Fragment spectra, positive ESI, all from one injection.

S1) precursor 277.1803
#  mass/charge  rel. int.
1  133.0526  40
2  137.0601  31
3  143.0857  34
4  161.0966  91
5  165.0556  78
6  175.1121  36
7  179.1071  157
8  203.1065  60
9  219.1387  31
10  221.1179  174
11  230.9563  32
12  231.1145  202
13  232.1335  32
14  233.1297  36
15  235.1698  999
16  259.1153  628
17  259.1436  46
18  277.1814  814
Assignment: C17H25O3+; most likely C17H24O3 as [M+H]+. No structure assigned. Observed at 2.7 min.
Fragment ions: 161.0966 = C11H13O+; 165.0556 = C9H9O3+; 179.1071 = C11H15O2+; 203.1065 = C13H15O2+; 221.1179 = C13H17O3+; 235.1698 = C15H23O2+; 277.1814 = C17H25O3+ precursor

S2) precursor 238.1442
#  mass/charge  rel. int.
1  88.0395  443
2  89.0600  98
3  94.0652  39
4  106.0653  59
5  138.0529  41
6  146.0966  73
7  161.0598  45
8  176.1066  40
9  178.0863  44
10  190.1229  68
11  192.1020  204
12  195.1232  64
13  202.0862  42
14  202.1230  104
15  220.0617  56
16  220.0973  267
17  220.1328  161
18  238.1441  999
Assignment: C13H20NO3+; most likely C13H19NO3 as [M+H]+. No structure assigned. Observed at 2.7 min.
Fragment ions: 88.0395 = C3H6NO2+; 94.0652 = C6H8N+; 106.0653 = C7H8N+; 146.0966 = C10H12N+; 161.0598 = C10H9O2+; 176.1066 = C11H14NO+; 178.0863 = C10H12NO2+; 190.1229 = C12H16NO+; 192.1020 = C11H14NO2+; 202.1230 = C13H16NO+; 220.1328 = C13H18NO2+; 238.1441 = C13H20NO3+ precursor

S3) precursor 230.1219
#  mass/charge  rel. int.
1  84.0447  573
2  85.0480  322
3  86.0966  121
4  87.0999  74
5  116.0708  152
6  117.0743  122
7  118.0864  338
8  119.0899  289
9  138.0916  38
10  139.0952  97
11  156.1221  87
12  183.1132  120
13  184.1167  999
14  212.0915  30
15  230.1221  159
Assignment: The ion is C10H17N2O4+. What was isolated is the M+1 isotope of that ion. Observed at 3.2 min.

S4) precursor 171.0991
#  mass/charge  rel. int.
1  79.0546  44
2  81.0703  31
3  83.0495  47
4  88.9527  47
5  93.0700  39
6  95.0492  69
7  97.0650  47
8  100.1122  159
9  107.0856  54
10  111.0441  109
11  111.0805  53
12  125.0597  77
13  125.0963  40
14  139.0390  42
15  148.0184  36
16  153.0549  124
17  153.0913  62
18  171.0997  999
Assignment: By mass alone: 125.0597 C7H9O2+, 111.0441 C6H7O2+, 97.0650 C6H9O+, 95.0492 C6H7O+. Observed at 4.0 min.

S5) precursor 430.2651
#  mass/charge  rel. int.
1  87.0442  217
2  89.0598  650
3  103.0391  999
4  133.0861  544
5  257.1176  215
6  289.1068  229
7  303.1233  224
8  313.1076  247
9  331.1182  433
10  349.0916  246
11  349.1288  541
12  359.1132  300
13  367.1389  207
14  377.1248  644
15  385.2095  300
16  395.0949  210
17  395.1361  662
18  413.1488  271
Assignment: C18H40NO10+; most likely C18H36O10 as [M+NH4]+. No structure assigned. Much of the strong signal is not assigned to this ion. Observed at 4.3 min.

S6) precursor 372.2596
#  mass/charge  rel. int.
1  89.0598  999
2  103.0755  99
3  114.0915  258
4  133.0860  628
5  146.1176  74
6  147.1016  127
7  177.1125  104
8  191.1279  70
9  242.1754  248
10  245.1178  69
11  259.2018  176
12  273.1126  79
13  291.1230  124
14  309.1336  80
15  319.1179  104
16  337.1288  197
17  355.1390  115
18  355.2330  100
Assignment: Best ion formula, uncertain: C16H38NO8+. Observed at 4.9 min.
Fragment ions: 89.0598 = C4H9O2+; 103.0755 = C5H11O2+; 114.0915 = C6H12NO+; 133.0860 = C6H13O3+; 146.1176 = C7H16NO2+; 147.1016 = C7H15O3+; 177.1125 = C8H17O4+; 191.1279 = C9H19O4+; 242.1754 = C13H24NO3+; 355.2330 = C16H35O8+

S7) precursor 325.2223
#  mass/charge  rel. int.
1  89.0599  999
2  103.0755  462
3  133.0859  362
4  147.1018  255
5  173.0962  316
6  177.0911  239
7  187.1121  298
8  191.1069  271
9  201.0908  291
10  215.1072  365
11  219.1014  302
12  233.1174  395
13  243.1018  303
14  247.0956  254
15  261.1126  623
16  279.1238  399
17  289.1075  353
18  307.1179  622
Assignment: C15H33O7+; most likely C15H32O7 as [M+H]+. No structure assigned. Observed at 5.2 min.

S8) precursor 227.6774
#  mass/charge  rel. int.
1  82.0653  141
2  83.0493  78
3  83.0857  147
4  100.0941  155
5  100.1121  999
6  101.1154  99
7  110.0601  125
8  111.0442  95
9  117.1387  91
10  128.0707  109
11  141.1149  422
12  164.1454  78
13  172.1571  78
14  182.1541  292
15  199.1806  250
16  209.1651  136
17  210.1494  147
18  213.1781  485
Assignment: Unknown. Observed at 5.3 min.

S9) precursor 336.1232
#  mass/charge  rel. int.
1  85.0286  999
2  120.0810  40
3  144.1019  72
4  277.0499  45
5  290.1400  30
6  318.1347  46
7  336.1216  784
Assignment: Ranked ion formulas (unconfirmed): C20H18NO4+ 0.72. Under C20H18NO4+: main product ions: 277.0499 C17H9O4+, 85.0286 C4H5O2+. Observed at 5.5 min.

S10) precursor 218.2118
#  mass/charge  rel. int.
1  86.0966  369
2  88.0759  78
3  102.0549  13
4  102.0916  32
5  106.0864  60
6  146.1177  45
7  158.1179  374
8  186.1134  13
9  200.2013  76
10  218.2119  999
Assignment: The ion is C12H28NO2+. Observed at 6.3 min.
Ranked candidates for C12H24O2 [M+NH4]+: Dodecanoic acid, CCCCCCCCCCCC(=O)O 0.30; other 0.70
Fragment ions: 86.0966 = C5H12N+; 88.0759 = C4H10NO+; 102.0916 = C5H12NO+; 106.0864 = C4H12NO2+; 146.1177 = C7H16NO2+; 200.2013 = C12H26NO+; 218.2119 = C12H28NO2+ precursor

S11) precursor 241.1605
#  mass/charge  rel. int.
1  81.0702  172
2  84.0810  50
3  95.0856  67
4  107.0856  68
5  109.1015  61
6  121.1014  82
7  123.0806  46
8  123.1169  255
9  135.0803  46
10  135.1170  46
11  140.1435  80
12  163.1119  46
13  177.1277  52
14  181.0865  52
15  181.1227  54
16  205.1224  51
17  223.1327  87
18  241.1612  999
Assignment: By mass alone: 163.1119 C11H15O+, 135.1170 C10H15+, 135.0803 C9H11O+, 123.1169 C9H15+, 123.0806 C8H11O+, 121.1014 C9H13+, 109.1015 C8H13+, 107.0856 C8H11+, 95.0856 C7H11+, 81.0702 C6H9+. Observed at 6.7 min.

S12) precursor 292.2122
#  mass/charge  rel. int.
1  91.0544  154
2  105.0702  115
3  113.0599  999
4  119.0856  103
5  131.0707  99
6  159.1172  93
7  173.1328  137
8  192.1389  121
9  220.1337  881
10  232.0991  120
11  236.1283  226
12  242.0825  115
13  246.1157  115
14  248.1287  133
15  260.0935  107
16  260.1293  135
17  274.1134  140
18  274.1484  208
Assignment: The ion is C14H30NO5+. This scan alone may not settle the call. Observed at 7.0 min.

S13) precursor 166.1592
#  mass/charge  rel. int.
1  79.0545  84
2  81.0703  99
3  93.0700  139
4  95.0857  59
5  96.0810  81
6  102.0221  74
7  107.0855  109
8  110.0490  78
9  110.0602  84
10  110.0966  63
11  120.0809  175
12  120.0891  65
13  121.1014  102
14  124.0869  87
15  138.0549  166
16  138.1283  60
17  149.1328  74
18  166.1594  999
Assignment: The ion is C11H20N+. Possibly formed in the source. Observed at 7.4 min.

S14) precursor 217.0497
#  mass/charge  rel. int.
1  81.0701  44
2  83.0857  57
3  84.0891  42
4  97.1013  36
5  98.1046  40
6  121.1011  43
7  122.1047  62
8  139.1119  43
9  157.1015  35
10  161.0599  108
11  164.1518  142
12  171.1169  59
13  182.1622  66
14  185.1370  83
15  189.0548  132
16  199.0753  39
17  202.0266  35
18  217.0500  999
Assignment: The ion is C12H9O4+. Possibly formed in the source. Observed at 7.5 min.

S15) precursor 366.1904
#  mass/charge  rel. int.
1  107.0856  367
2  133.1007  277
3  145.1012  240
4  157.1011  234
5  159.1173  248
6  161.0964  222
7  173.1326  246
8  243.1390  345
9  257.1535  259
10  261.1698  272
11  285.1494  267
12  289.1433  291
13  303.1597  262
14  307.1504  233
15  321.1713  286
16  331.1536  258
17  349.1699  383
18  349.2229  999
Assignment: Mass differences fit H2O + NH3 to 331.1536. By mass alone: 173.1326 C13H17+, 159.1173 C12H15+, 157.1011 C12H13+, 145.1012 C11H13+, 107.0856 C8H11+. Observed at 8.0 min.

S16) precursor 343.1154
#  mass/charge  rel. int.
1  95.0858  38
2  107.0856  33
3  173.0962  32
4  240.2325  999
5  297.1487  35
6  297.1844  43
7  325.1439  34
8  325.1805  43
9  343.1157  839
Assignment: The ion is C17H20NaO6+. Another ion of the same compound would help confirm this. Observed at 8.5 min.

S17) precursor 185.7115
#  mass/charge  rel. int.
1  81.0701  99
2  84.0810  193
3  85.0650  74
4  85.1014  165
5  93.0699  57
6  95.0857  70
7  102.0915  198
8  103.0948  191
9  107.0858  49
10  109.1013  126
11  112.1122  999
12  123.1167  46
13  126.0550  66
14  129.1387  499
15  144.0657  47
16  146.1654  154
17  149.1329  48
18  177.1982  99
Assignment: Unassigned. Observed at 8.8 min.

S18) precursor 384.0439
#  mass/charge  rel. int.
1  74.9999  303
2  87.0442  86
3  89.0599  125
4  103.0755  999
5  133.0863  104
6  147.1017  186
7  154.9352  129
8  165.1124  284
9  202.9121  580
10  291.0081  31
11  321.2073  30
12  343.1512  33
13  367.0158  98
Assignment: By mass alone: 165.1124 C7H17O4+, 147.1017 C7H15O3+, 133.0863 C6H13O3+, 103.0755 C5H11O2+, 89.0599 C4H9O2+, 87.0442 C4H7O2+. Observed at 9.1 min.

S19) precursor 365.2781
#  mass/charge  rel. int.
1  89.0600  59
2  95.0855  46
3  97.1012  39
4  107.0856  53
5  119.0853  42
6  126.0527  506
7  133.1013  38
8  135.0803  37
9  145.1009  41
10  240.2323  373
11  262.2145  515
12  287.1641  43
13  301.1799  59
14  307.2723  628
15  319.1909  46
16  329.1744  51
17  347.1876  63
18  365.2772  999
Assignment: Likely Lauramidopropyl betaine, CCCCCCCCCCCC(=O)NCCC[N+](C)(C)CC(=O)[O-] or a close isomer (C19H38N2O3, [M+Na]+). Likely class: Carboxylic acids and derivatives. Observed at 9.2 min.
Ranked candidates for C19H38N2O3 [M+Na]+: Lauramidopropyl betaine, CCCCCCCCCCCC(=O)NCCC[N+](C)(C)CC(=O)[O-] 0.89; other 0.11
Fragment ions: 95.0855 = C7H11+; 97.1012 = C7H13+; 107.0856 = C8H11+; 119.0853 = C9H11+; 126.0527 = C4H9NNaO2+; 133.1013 = C10H13+; 135.0803 = C9H11O+; 145.1009 = C11H13+; 240.2323 = C15H30NO+; 262.2145 = C15H29NNaO+; 307.2723 = C17H36N2NaO+; 365.2772 = C19H38N2NaO3+ precursor

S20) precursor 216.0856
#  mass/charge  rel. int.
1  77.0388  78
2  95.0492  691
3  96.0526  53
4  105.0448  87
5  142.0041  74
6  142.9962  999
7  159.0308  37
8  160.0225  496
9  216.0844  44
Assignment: Mass differences fit C4H8 to 160.0225. By mass alone: 105.0448 C6H5N2+, 95.0492 C6H7O+, 77.0388 C6H5+. Observed at 9.4 min.

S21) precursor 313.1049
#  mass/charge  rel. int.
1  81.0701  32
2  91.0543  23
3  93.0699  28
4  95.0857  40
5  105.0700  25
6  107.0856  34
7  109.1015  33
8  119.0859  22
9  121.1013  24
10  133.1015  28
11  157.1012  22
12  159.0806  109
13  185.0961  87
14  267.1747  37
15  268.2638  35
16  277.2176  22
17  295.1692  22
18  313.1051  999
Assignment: Ranked ion formulas (unconfirmed): C16H18NaO5+ 0.11. By mass alone: 157.1012 C12H13+, 133.1015 C10H13+, 121.1013 C9H13+, 119.0859 C9H11+, 109.1015 C8H13+, 107.0856 C8H11+, 105.0700 C8H9+, 95.0857 C7H11+, 93.0699 C7H9+, 91.0543 C7H7+, 81.0701 C6H9+. Commonly read as 91.0543 (benzyl or tropylium), though other structures fit. Observed at 10.1 min.

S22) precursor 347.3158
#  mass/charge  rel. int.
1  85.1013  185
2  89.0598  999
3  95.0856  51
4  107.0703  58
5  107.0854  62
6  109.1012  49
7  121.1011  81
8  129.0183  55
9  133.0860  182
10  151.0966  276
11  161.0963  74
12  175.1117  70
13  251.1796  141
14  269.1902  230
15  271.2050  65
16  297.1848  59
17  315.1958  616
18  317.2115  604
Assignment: C20H43O4+; most likely C20H42O4 as [M+H]+. No structure assigned. Observed at 10.2 min.
Ranked candidates for C20H42O4 [M+H]+: 2-[2-(2-tetradecoxyethoxy)ethoxy]ethanol, CCCCCCCCCCCCCCOCCOCCOCCO 0.38; 2-[2-(2-tetradecan-7-yloxyethoxy)ethoxy]ethanol, CCCCCCCC(CCCCCC)OCCOCCOCCO 0.03; other 0.59
Fragment ions: 85.1013 = C6H13+; 95.0856 = C7H11+; 107.0703 = C4H11O3+; 107.0854 = C8H11+; 109.1012 = C8H13+; 121.1011 = C9H13+; 151.0966 = C6H15O4+

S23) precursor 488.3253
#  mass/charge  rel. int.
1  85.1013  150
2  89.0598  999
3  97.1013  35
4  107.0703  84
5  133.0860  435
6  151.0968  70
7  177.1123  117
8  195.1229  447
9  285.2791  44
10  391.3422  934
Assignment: Tentatively CCCCCCCCCCCCCCOCCOCCOCCOCCOS(=O)(=O)O or a related isomer (C22H46O8S, [M+NH4]+). Likely class: Organic sulfuric acids and derivatives. Observed at 10.2 min.
Ranked candidates for C22H46O8S [M+NH4]+: CCCCCCCCCCCCCCOCCOCCOCCOCCOS(=O)(=O)O 0.43; other 0.57
Fragment ions: 85.1013 = C6H13+; 89.0598 = C4H9O2+; 107.0703 = C4H11O3+; 133.0860 = C6H13O3+; 151.0968 = C6H15O4+; 177.1123 = C8H17O4+; 195.1229 = C8H19O5+; 285.2791 = C18H37O2+; 391.3422 = C22H47O5+

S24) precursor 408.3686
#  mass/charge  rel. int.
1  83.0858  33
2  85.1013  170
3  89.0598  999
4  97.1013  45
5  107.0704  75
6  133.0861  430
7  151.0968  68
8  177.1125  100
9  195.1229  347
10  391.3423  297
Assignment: Tentatively 2-[2-[2-(2-tetradecoxyethoxy)ethoxy]ethoxy]ethanol, CCCCCCCCCCCCCCOCCOCCOCCOCCO or a related isomer (C22H46O5, [M+NH4]+). Likely class: Organooxygen compounds. Observed at 10.3 min.
Ranked candidates for C22H46O5 [M+NH4]+: 2-[2-[2-(2-tetradecoxyethoxy)ethoxy]ethoxy]ethanol, CCCCCCCCCCCCCCOCCOCCOCCOCCO 0.69; other 0.31
Fragment ions: 85.1013 = C6H13+; 97.1013 = C7H13+; 107.0704 = C4H11O3+; 151.0968 = C6H15O4+; 195.1229 = C8H19O5+; 391.3423 = C22H47O5+

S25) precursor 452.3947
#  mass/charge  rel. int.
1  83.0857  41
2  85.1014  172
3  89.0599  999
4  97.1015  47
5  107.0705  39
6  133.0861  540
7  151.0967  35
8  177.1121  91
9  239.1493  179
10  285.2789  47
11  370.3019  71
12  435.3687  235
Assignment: Tentatively CCCCCCCCCCCCCCOCCOCCOCCOCCOCCO or a related isomer (C24H50O6, [M+NH4]+). Observed at 10.3 min.
Ranked candidates for C24H50O6 [M+NH4]+: CCCCCCCCCCCCCCOCCOCCOCCOCCOCCO 0.54; other 0.46
Fragment ions: 83.0857 = C6H11+; 85.1014 = C6H13+; 97.1015 = C7H13+; 239.1493 = C10H23O6+; 435.3687 = C24H51O6+

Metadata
Source given for the study: environmental samples
MS platform: Q Exactive
Extract: solid phase extraction (PPL), methanol
Material: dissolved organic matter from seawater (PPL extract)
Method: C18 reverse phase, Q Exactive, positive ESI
Project: Lab ETNP 2017 and 2018
Keywords: DOM, marine metabolomes
Accession: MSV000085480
